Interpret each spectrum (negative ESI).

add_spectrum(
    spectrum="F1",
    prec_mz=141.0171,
    peakList=[(59.0139, 100, "C2H3O2- loss of C2H3NaO2"), (51.4995, 1), (59.7792, 1), (118.6188, 1), (122.9207, 1), (76.3742, 1), (41.1577, 1)]
)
Tentative composition C4H6NaO4-. This ion alone may not settle the call. RT = 4.4 min Energy setting: 77.

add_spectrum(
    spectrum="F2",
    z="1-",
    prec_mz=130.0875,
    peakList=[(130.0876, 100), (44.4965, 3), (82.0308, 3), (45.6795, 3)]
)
The ion is C6H12NO2-. This scan alone may not settle the call. RT = 4.4 min Energy setting: 77.

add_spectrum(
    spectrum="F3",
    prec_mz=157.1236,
    peakList=[(59.0139, 100, "C2H3O2- loss of C7H14"), (157.1239, 68, "C9H17O2- precursor"), (56.3487, 13), (108.4577, 13), (131.7151, 13), (59.5937, 12), (54.0311, 12), (49.1323, 11), (145.7936, 11)]
)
Likely formula C9H18O2 ([M-H]-, ion C9H17O2-). The spectrum may be mixed. RT = 4.4 min Energy setting: 77.

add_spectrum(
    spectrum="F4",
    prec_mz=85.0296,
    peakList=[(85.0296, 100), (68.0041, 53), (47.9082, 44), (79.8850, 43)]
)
Tentative composition C4H5O2-. RT = 4.4 min Energy setting: 77.

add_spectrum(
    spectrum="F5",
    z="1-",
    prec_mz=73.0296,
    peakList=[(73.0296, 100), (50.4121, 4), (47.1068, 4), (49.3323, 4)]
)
The ion is C3H5O2-. This scan alone may not settle the call. RT = 4.4 min Energy setting: 77.

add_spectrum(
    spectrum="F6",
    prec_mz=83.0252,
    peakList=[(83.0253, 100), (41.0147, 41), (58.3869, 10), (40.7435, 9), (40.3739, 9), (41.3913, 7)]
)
Likely formula C3H4N2O ([M-H]-, ion C3H3N2O-). This scan alone may not settle the call. RT = 4.4 min Energy setting: 77.
Candidates for C3H4N2O [M-H]-, with the chance of each: N-cyanoacetamide, CC(=O)NC#N 44% | something else 56%

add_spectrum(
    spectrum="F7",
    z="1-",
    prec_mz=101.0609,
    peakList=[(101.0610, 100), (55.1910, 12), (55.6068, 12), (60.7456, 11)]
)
Tentative composition C5H9O2-. This scan alone may not settle the call. RT = 4.4 min Energy setting: 77.

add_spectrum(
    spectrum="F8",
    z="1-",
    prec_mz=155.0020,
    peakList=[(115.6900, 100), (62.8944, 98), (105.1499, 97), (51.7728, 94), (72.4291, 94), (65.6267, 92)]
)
Tentative composition C3H7O5S-. This scan alone may not settle the call. Some main peaks are unassigned, so the spectrum may be mixed. RT = 4.4 min Energy setting: 77.

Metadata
Source: Escherichia coli
MS platform: Thermo Orbitrap Exploris 240
Material: bacterial cell pellet
Dose: 4x MIC
Strain: clinical isolate
Time: 0 h
Dataset: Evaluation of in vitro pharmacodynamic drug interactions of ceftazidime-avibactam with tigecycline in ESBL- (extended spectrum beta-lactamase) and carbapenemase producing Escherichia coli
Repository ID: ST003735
